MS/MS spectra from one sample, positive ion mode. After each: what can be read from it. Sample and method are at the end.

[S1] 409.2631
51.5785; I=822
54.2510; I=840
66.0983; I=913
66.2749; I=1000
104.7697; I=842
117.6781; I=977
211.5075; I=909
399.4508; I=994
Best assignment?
Best ion formula, uncertain: C19H38NO8+. The selected precursor is its M+1 isotope peak. RT = 28.4 min CE 30.

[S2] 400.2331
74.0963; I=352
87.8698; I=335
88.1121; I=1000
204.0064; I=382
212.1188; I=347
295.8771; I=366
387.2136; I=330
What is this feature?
Best ion formula, uncertain: C20H34NO7+. A better scan would help confirm this. Confidence 0.88. The spectrum may be mixed. RT = 28.5 min CE 30.
Peaks:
- m/z 74.0963 C4H12N+
- m/z 88.1121 C5H14N+
- m/z 212.1188 C15H16O+•

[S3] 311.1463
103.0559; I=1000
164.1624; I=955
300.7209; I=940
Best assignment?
Best ion formula, uncertain: C14H24NaO6+. Another ion of the same compound would help confirm this. Some main peaks are unassigned, so the spectrum may be mixed. The spectrum may be mixed. RT = 28.5 min CE 30.

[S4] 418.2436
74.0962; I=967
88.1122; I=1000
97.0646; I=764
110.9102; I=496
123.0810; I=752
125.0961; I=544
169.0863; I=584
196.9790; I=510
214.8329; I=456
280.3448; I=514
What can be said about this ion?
Best ion formula, uncertain: C20H36NO8+. A better scan would help confirm this. Confidence 0.76. The spectrum may be mixed. RT = 28.5 min CE 30.
Peaks:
- m/z 74.0962 C4H12N+
- m/z 88.1122 C5H14N+
- m/z 97.0646 C6H9O+
- m/z 123.0810 C8H11O+
- m/z 125.0961 C8H13O+
- m/z 169.0863 C9H13O3+

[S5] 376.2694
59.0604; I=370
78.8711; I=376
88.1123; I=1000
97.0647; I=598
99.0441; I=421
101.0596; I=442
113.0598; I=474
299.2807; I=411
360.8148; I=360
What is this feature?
Best ion formula, uncertain: C19H38NO6+. Confidence 0.51. The spectrum may be mixed. RT = 28.5 min CE 30.
Peaks:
- m/z 88.1123 C5H14N+
- m/z 97.0647 C6H9O+
- m/z 99.0441 C5H7O2+
- m/z 101.0596 C5H9O2+
- m/z 113.0598 C6H9O2+

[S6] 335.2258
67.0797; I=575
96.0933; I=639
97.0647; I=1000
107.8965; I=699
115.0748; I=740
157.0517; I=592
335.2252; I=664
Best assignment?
C16H32NO6+; most likely C16H28O6 as [M+NH4]+. No structure assigned. The selected precursor is its M+1 isotope peak. Confidence 0.87. The spectrum may be mixed. RT = 28.5 min CE 30.

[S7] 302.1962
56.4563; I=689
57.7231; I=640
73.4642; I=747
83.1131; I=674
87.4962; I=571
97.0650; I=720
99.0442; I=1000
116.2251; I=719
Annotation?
The ion is C15H28NO5+. Some main peaks are unassigned, so the spectrum may be mixed. RT = 28.5 min CE 30.

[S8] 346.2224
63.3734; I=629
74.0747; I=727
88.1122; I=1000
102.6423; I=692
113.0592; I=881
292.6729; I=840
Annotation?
Best ion formula, uncertain: C17H32NO6+. Some main peaks are unassigned, so the spectrum may be mixed. RT = 28.5 min CE 30.

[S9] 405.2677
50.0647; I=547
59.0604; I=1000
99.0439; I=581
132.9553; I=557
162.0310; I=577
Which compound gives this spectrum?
Best ion formula, uncertain: C20H38NO7+. The selected precursor is its M+1 isotope peak. The spectrum may be mixed. RT = 28.5 min CE 30.

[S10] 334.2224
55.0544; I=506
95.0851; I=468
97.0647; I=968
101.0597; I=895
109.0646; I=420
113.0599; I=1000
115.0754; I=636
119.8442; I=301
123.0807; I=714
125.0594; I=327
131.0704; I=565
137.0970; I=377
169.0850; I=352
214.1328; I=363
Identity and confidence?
C16H32NO6+; most likely C16H28O6 as [M+NH4]+. No structure assigned. Confidence 0.73. The spectrum may be mixed. RT = 28.5 min CE 30.
Peaks:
- m/z 55.0544 C4H7+
- m/z 95.0851 C7H11+
- m/z 97.0647 C6H9O+
- m/z 101.0597 C5H9O2+
- m/z 109.0646 C7H9O+
- m/z 113.0599 C6H9O2+
- m/z 115.0754 C6H11O2+
- m/z 123.0807 C8H11O+
- m/z 125.0594 C7H9O2+
- m/z 131.0704 C6H11O3+
- m/z 169.0850 C9H13O3+ (C7H19NO3 lost)

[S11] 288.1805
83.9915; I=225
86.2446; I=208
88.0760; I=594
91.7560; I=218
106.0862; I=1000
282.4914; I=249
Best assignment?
Best ion formula, uncertain: C14H26NO5+. Confidence 0.90. RT = 28.5 min CE 30.
Peaks:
- m/z 88.0760 C4H10NO+
- m/z 106.0862 C4H12NO2+ (C10H14O3 lost)

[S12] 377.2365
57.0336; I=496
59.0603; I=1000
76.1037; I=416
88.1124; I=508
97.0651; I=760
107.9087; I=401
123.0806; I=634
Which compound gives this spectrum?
Best ion formula, uncertain: C18H34NO7+. The selected precursor is its M+1 isotope peak. Confidence 0.86. The spectrum may be mixed. RT = 28.5 min CE 30.

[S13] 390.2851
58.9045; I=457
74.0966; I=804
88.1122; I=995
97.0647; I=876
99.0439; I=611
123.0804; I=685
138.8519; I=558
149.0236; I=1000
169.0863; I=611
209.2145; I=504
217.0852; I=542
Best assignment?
Best ion formula, uncertain: C20H40NO6+. A better scan would help confirm this. Confidence 0.87. The spectrum may be mixed. RT = 28.4 min CE 30.
Peaks:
- m/z 74.0966 C4H12N+
- m/z 88.1122 C5H14N+
- m/z 97.0647 C6H9O+
- m/z 99.0439 C5H7O2+
- m/z 123.0804 C8H11O+
- m/z 149.0236 C8H5O3+
- m/z 169.0863 C9H13O3+

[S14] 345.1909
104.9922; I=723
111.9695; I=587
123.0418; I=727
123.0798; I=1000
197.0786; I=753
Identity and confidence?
The ion is C17H29O7+. Another ion of the same compound would help confirm this. Some main peaks are unassigned, so the spectrum may be mixed. The spectrum may be mixed. RT = 28.4 min CE 30.

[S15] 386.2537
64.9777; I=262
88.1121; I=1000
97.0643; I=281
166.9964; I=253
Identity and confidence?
The ion is C20H36NO6+. A better scan would help confirm this. Confidence 0.93. The spectrum may be mixed. RT = 28.5 min CE 30.
Peaks:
- m/z 88.1121 C5H14N+
- m/z 97.0643 C6H9O+

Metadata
Mass spectrometer: Thermo Orbitrap ID-X Tribrid
Study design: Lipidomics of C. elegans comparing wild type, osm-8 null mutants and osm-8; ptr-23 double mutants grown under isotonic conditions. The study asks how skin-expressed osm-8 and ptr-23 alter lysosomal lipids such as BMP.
This injection: method: positive mode lipidomics, C18; run type: pooled QC; chromatography: Reversed phase; Thermo Accucore Vanquish C18+ UHPLC (100 x 2.1mm, 1.5um); material: Worms
Study: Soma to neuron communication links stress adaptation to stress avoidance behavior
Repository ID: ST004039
